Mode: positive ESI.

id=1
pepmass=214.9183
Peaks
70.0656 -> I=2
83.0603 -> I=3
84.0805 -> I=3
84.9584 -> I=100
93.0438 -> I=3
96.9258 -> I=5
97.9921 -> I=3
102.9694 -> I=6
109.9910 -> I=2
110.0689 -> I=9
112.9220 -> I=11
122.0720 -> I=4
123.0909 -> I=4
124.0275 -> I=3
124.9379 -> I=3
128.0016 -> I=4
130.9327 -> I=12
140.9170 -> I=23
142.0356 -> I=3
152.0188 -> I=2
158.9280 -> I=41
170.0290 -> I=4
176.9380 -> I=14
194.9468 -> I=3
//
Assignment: Reads as inorganic or metal-containing ion. Estimated probability 0.80. Retention time: 13 s.

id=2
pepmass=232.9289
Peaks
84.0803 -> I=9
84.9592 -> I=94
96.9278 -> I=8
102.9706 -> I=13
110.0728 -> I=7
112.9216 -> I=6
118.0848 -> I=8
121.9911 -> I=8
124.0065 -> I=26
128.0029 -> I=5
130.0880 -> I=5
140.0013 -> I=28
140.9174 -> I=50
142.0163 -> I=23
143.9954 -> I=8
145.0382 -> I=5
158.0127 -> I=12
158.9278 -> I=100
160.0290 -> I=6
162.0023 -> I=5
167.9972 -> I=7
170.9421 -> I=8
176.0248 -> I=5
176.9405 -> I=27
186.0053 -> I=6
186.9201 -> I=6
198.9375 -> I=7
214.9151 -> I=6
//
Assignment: Reads as inorganic or metal-containing ion. A better scan would help confirm this. Estimated probability 0.78. Retention time: 13 s.

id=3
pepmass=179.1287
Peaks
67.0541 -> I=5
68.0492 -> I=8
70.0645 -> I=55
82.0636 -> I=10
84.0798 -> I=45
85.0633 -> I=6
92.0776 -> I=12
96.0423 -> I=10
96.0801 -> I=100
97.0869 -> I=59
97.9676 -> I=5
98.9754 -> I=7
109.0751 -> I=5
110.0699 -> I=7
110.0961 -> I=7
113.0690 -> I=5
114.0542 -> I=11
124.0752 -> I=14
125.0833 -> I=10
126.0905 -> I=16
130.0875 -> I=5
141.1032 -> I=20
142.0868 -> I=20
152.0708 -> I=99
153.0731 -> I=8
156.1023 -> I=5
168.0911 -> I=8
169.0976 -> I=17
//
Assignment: Ion formula probably C9H15N4+. This spectrum alone may not be enough to confirm it. Much of the strong signal is not assigned to this ion. Retention time: 14 s.

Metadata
Organism or sample type: Acinonyx jubatus
Acquired on: maXis
Study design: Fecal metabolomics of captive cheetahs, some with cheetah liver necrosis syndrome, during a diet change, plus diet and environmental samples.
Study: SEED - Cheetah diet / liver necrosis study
